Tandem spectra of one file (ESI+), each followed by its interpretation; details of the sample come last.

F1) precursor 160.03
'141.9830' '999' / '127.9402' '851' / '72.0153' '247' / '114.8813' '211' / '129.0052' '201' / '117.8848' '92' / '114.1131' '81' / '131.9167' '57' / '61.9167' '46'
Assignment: Likely inorganic or metal-containing ion. (p = 0.65). tR 0.1 min.

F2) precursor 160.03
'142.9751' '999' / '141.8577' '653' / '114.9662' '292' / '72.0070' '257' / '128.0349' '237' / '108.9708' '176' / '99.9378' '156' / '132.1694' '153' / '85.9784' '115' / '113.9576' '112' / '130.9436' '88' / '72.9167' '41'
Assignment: Likely inorganic or metal-containing ion. (p = 0.65). tR 0.3 min.

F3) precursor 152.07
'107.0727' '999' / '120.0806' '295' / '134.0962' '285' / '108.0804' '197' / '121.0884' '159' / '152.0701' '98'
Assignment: No confident formula. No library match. tR 1.1 min.

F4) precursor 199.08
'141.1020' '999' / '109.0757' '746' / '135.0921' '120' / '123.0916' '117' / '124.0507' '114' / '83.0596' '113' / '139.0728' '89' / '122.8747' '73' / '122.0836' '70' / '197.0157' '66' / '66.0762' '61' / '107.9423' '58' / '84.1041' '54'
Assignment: No confident formula. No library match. tR 1.2 min.

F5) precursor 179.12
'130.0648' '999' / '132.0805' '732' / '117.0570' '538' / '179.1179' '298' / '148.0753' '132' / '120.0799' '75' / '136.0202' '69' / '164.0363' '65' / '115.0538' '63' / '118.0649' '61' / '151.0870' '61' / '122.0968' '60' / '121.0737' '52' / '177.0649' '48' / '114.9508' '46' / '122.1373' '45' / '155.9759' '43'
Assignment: No confident formula. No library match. tR 1.3 min.

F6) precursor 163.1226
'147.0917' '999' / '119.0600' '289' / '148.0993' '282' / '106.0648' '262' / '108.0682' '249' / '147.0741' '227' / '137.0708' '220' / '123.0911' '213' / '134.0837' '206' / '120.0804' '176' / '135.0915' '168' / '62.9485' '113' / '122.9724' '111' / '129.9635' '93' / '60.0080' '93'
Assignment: No confident formula. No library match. tR 1.3 min.

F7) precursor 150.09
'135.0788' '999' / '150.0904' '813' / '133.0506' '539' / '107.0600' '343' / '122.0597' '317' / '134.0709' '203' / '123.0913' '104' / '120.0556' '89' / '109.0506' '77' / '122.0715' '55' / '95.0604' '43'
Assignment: No confident formula. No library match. tR 1.4 min.

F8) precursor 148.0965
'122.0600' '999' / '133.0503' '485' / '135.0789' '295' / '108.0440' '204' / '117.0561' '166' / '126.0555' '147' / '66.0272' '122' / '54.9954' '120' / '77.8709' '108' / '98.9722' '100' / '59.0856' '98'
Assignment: No confident formula. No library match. tR 1.6 min.

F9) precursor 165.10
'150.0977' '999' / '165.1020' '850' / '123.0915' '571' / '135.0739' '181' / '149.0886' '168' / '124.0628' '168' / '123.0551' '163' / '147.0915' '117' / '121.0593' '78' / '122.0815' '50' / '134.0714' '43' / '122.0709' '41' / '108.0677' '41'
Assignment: No confident formula. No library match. tR 1.8 min.

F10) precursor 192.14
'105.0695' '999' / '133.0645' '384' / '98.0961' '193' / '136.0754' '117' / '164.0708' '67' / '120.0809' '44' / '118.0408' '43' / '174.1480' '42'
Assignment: No confident formula. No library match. tR 1.9 min.

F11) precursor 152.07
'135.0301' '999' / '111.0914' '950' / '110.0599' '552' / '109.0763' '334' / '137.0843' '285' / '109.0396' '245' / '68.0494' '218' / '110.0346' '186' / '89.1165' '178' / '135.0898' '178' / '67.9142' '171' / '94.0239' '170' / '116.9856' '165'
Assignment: No confident formula. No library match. tR 2.0 min.

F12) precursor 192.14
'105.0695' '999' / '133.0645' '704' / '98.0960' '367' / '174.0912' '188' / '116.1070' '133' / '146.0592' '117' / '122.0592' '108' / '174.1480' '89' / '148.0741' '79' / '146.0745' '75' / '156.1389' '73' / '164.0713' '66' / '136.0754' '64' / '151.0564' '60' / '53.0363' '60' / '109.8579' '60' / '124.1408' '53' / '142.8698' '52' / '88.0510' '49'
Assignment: No confident formula. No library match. tR 2.1 min.

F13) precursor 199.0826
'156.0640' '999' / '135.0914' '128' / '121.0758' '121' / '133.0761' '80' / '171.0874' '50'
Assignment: No confident formula. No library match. tR 2.3 min.

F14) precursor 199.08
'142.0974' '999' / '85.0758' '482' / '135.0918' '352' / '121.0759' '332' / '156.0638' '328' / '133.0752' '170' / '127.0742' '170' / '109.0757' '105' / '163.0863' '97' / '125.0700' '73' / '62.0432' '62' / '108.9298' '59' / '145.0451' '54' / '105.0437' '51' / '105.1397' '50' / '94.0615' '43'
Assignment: No confident formula. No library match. tR 2.5 min.

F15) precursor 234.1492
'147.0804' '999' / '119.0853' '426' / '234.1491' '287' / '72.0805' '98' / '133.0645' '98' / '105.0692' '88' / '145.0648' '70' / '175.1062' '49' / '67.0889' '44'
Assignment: No confident formula. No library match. tR 2.7 min.

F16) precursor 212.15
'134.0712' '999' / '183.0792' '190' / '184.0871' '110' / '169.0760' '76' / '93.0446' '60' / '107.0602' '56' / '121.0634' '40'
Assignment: No confident formula. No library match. tR 3.4 min.

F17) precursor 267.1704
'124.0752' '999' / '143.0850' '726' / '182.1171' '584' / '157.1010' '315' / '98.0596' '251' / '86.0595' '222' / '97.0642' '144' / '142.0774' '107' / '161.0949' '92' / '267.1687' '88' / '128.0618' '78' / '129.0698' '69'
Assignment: No confident formula. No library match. tR 3.7 min.

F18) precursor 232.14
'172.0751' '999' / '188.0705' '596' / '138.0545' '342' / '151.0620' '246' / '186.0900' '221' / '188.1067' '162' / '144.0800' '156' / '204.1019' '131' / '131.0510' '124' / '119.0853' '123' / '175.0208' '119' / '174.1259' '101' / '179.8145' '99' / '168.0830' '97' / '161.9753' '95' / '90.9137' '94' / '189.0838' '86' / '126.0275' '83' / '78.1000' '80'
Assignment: No confident formula. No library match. tR 3.7 min.

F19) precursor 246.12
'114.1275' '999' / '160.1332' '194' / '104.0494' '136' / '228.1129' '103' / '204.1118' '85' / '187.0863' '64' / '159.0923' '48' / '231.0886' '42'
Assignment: No confident formula. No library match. tR 4.1 min.

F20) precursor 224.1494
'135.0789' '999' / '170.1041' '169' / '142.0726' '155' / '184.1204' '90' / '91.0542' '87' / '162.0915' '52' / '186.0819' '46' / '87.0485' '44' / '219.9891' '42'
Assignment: No confident formula. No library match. tR 4.5 min.

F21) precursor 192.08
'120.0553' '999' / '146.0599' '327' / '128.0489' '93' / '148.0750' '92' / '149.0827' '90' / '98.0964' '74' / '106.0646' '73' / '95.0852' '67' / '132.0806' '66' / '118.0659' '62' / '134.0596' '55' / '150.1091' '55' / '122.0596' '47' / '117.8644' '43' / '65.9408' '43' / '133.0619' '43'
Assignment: No confident formula. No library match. tR 4.8 min.

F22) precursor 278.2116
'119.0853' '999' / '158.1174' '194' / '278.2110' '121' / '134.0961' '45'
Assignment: No confident formula. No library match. tR 4.9 min.

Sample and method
Mass spectrometer: LTQ Orbitrap XL
Preparation in this study: LC-HRMS/MS on LTQ Orbitrap XL, positive electrospray ionization mode.
Study design: Non-target screening of polar organic contaminants in Swiss wastewater effluent using high resolution MS/MS.
Method: positive mode, LTQ Orbitrap XL
Material: wastewater effluent
Dataset: Characterising Swiss Wastewater with HR-MS/MS 2014
